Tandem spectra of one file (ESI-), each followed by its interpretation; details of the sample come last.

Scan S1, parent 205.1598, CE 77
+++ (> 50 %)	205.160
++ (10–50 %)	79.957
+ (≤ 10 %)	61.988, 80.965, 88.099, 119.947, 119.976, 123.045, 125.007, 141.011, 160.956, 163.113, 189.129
The ion is C14H21O-. It comes off at 0.6 min.

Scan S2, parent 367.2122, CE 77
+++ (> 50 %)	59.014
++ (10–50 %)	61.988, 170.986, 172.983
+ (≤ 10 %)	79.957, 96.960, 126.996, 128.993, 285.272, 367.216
Low-mass fragments fit 59.014 C2H3O2-. Candidate ion formulas, none certain: C20H31O6- 0.42. It comes off at 0.6 min.

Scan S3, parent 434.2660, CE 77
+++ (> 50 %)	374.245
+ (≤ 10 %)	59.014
Ion C23H36N3O5-, likely [M+CH3COO]- of C21H33N3O3; structure open. (p = 0.78). It comes off at 0.7 min.
Peak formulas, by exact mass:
- m/z 59.014 C2H3O2-
- m/z 374.245 C21H32N3O3- (loss of C2H4O2)
Candidates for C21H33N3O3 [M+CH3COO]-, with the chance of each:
- CC(C)(C)C(=O)Nc1cc(NC(=O)C(C)(C)C)cc(NC(=O)C(C)(C)C)c1, p=0.49
- N-[3,5-bis(3-methylbutanoylamino)phenyl]-3-methylbutanamide, CC(C)CC(=O)Nc1cc(NC(=O)CC(C)C)cc(NC(=O)CC(C)C)c1, p=0.04
- not listed, p=0.47

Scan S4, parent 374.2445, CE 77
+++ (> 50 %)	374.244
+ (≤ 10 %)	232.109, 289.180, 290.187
Ion C21H32N3O3-, likely [M-H]- of C21H33N3O3; structure open. (p = 0.79). It comes off at 0.7 min.
Peak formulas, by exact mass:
- m/z 232.109 C12H14N3O2-
- m/z 289.180 C16H23N3O2-•
- m/z 290.187 C16H24N3O2- (loss of C5H8O)
- m/z 374.244 precursor
Candidates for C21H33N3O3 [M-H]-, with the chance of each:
- CC(C)(C)C(=O)Nc1cc(NC(=O)C(C)(C)C)cc(NC(=O)C(C)(C)C)c1, p=0.46
- CC(C)(C)C(=O)Nc1ccc(NC(=O)C(C)(C)C)c(NC(=O)C(C)(C)C)c1, p=0.07
- N-[3,5-bis(2-methylbutanoylamino)phenyl]-2-methylbutanamide, CCC(C)C(=O)Nc1cc(NC(=O)C(C)CC)cc(NC(=O)C(C)CC)c1, p=0.05
- not listed, p=0.42

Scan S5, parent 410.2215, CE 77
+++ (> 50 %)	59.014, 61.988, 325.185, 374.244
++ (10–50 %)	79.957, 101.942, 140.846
The ion is C21H33ClN3O3-. This scan alone may not settle the call. (p = 0.90). It comes off at 0.7 min.
Peak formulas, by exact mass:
- m/z 59.014 C2H3O2-
- m/z 374.244 C21H32N3O3- (loss of HCl)

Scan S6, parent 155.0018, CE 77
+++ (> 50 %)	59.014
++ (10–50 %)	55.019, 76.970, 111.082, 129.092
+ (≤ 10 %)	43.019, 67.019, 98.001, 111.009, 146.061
Low-mass fragments fit 67.019 C4H3O-, 59.014 C2H3O2-, 43.019 C2H3O-. It comes off at 0.7 min.

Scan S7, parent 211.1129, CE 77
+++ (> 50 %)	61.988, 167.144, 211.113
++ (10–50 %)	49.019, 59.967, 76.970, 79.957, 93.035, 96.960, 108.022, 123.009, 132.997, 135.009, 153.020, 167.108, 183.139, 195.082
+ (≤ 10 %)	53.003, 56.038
The ion is C15H15O-. This scan alone may not settle the call. The spectrum may be mixed. It comes off at 0.7 min.

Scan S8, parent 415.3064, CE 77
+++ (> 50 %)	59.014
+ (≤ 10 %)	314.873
Best ion formula, uncertain: C23H43O6-. (p = 0.89). It comes off at 0.7 min.
Peak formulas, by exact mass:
- m/z 59.014 C2H3O2-

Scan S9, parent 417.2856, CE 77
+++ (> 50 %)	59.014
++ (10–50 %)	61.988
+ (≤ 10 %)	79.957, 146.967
Low-mass fragments fit 59.014 C2H3O2-. Candidate ion formulas, none certain: C22H41O7- 0.35. It comes off at 0.7 min.

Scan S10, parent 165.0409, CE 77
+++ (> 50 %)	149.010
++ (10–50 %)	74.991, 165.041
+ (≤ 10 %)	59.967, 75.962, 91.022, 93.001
Best ion formula, uncertain: C5H9O6-. Another ion of the same compound would help confirm this. (p = 0.52). It comes off at 0.7 min.
Peak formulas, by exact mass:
- m/z 149.010 C4H5O6- (loss of CH4)
- m/z 165.041 precursor

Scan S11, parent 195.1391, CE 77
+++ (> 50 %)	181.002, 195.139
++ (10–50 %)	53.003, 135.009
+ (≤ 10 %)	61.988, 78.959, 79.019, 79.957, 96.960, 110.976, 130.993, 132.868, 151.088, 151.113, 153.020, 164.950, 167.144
Ion C12H19O2-, likely [M-H]- of C12H20O2; structure open. Some main peaks are unassigned, so the spectrum may be mixed. It comes off at 0.7 min.

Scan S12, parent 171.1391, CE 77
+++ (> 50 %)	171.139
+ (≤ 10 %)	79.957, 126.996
Ion C10H19O2-, likely [M-H]- of C10H20O2; structure open. It comes off at 0.7 min.

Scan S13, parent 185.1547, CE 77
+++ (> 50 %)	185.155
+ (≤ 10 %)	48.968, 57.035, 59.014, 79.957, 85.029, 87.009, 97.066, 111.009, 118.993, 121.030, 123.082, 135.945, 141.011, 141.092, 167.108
The ion is C11H21O2-. This scan alone may not settle the call. It comes off at 0.7 min.

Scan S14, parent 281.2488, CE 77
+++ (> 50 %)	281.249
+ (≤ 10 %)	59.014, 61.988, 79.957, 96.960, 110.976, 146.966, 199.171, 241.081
The ion is C18H33O2-. It comes off at 0.7 min.

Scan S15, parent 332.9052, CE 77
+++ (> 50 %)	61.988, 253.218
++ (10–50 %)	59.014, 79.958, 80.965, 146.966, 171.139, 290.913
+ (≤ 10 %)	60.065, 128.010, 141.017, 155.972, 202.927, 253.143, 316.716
Low-mass fragments fit 59.014 C2H3O2-. It comes off at 0.7 min.

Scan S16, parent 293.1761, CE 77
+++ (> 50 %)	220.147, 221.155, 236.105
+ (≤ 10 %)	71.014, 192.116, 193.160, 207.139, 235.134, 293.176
[M-H]- of C17H26O4; a weak lead is CC(C)(C)C1=CC(O)(CCC(=O)O)C=C(C(C)(C)C)C1=O or something close to it. Likely class: Prenol lipids. (p = 0.51). It comes off at 0.8 min.
Peak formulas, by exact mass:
- m/z 71.014 C3H3O2-
- m/z 193.160 C13H21O-
- m/z 220.147 C14H20O2-•
- m/z 221.155 C14H21O2- (loss of C3H4O2)
- m/z 236.105 C13H16O4-•
- m/z 293.176 precursor
Candidates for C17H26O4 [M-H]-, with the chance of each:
- CC(C)(C)C1=CC(O)(CCC(=O)O)C=C(C(C)(C)C)C1=O, p=0.48
- 2-(3,5-ditert-butyl-4-hydroxyphenoxy)propanoic acid, CC(Oc1cc(C(C)(C)C)c(O)c(C(C)(C)C)c1)C(=O)O, p=0.10
- not listed, p=0.42

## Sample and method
Organism or sample type: Mus musculus
Mass spectrometer: Thermo orbitrap exploris 240
Run details: material: differentiated brown adipocytes; treatment: unlabeled BCAA; genotype: control (empty vector); chromatography: HILIC; ACQUITY UPLC BEH Amide (100 × 2.1mm, 1.7um)
Data set: 13C BCAA tracing in differentiated brown adipocyte
Accession: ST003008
